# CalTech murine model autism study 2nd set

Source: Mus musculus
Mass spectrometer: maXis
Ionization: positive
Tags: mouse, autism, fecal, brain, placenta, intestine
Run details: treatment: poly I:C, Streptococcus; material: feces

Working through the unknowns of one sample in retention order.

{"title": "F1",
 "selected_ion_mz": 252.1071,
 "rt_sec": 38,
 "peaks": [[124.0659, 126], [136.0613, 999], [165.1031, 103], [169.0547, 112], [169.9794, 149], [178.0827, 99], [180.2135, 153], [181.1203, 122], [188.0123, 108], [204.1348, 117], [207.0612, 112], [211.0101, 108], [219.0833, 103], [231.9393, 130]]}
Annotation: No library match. No formula scored well. Small ions: 136.0613 C5H6N5+. Often a marker: 136.0613 (protonated adenine); isomers are possible.

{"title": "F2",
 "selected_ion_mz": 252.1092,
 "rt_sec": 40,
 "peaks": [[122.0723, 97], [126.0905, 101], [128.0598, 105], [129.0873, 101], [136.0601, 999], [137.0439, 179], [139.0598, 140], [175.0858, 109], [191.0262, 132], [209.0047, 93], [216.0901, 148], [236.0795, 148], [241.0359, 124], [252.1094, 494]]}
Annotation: Ion formula probably C10H14N5O3+.

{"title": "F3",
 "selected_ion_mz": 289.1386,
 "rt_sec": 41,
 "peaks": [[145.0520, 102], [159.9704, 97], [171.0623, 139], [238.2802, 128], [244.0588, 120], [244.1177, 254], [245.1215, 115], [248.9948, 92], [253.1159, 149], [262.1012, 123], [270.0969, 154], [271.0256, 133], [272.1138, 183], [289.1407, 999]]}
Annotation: Ion formula probably C12H21N2O6+. This scan alone may not settle the call.

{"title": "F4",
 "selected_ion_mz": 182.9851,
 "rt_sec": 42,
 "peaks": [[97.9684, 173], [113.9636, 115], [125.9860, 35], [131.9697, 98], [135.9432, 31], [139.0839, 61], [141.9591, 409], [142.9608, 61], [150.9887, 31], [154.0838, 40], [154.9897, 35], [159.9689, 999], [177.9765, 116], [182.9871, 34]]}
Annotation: Reads as inorganic or metal-containing ion. Estimated probability 0.80.

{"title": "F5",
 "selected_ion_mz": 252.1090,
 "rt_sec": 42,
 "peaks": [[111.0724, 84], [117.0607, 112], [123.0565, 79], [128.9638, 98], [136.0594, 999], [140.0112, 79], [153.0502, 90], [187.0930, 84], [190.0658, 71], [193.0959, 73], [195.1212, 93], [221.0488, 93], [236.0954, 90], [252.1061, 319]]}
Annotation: Tentatively Deoxyadenosine, Nc1ncnc2c1ncn2C1CC(O)C(CO)O1 (C10H13N5O3, [M+H]+). This scan alone may not settle the call. Estimated probability 0.56.
Ranked candidates for C10H13N5O3 [M+H]+: Deoxyadenosine, Nc1ncnc2c1ncn2C1CC(O)C(CO)O1, p=56%; 5'-deoxyadenosine, CC1OC(n2cnc3c(N)ncnc32)C(O)C1O, p=4%; cordycepin, Nc1ncnc2c1ncn2C1OC(CO)CC1O, p=3%; something else, p=37%

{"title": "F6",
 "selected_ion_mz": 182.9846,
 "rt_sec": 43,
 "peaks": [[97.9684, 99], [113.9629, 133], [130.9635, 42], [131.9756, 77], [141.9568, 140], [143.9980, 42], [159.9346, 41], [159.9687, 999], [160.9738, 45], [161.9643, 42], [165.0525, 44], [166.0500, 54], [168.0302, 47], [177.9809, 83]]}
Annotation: Reads as inorganic or metal-containing ion. Estimated probability 0.80.

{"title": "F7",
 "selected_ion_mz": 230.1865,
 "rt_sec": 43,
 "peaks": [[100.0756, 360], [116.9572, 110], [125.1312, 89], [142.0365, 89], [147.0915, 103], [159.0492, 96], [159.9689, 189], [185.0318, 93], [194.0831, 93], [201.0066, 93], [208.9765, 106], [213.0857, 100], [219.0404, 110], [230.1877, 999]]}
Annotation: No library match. No formula scored well. Small ions: 100.0756 C5H10NO+.

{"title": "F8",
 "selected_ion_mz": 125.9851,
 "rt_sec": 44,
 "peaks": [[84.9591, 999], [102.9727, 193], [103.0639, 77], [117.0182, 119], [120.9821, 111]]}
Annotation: Likely calcium adduct ion: CaC3H4NO2+. Estimated probability 0.89.

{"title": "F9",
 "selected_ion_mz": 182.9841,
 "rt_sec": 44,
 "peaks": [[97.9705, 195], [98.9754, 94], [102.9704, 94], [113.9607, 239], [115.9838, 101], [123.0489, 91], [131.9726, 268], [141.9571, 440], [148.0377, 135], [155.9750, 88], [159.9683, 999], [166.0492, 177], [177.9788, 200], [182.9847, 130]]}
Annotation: Reads as inorganic or metal-containing ion. Estimated probability 0.80.

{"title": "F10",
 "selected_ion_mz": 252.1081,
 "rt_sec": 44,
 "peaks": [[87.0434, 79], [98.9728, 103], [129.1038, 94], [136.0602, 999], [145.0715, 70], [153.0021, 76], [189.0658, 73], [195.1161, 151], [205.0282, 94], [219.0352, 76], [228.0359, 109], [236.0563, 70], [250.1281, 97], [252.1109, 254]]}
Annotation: Composition C10H14N5O3+; not identified further. This scan alone may not settle the call.

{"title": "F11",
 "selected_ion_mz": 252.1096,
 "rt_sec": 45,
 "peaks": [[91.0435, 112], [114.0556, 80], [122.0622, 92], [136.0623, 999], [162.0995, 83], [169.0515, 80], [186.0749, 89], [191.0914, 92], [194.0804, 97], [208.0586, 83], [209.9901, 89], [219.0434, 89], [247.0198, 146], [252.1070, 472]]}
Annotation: Tentatively Deoxyadenosine, Nc1ncnc2c1ncn2C1CC(O)C(CO)O1 (C10H13N5O3, [M+H]+). This scan alone may not settle the call. Estimated probability 0.53.
Ranked candidates for C10H13N5O3 [M+H]+: Deoxyadenosine, Nc1ncnc2c1ncn2C1CC(O)C(CO)O1, p=53%; 5'-deoxyadenosine, CC1OC(n2cnc3c(N)ncnc32)C(O)C1O, p=4%; cordycepin, Nc1ncnc2c1ncn2C1OC(CO)CC1O, p=3%; something else, p=40%
Fragment ions: 114.0556: C5H8NO2+; 136.0623: C5H6N5+; 169.0515: C9H5N4+ (CH9NO3 lost); 252.1070: C10H14N5O3+ precursor

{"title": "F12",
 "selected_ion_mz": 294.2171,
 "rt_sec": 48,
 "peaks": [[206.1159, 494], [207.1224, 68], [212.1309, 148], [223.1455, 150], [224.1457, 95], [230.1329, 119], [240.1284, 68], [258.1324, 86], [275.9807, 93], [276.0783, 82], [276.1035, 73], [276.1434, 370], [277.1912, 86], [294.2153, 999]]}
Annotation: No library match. No formula scored well. Losses from the precursor: NH3 to 277.1912.

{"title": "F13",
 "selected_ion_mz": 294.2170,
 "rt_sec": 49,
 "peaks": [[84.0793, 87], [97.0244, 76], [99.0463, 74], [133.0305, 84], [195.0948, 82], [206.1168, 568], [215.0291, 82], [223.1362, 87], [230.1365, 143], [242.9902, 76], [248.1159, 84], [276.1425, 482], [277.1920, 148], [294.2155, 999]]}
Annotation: Ion formula probably C16H28N3O2+.

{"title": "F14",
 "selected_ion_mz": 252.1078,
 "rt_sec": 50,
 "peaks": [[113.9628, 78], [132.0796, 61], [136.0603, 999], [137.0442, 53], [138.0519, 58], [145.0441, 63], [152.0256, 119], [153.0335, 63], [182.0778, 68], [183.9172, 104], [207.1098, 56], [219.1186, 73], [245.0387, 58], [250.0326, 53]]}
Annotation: Ion formula probably C10H14N5O3+. This scan alone may not settle the call.

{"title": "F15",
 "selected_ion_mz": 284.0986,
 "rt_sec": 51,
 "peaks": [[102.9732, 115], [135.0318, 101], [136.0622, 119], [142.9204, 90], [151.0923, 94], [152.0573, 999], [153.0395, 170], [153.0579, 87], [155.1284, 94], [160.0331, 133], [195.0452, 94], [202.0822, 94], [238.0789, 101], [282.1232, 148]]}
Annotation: Likely formula C10H13N5O5 ([M+H]+, ion C10H14N5O5+). Estimated probability 0.83.
Fragment ions: 135.0318: C7H5NO2+•; 136.0622: C5H6N5+; 152.0573: C5H6N5O+; 153.0395: C5H5N4O2+; 202.0822: C7H12N3O4+ (C3H2N2O lost)
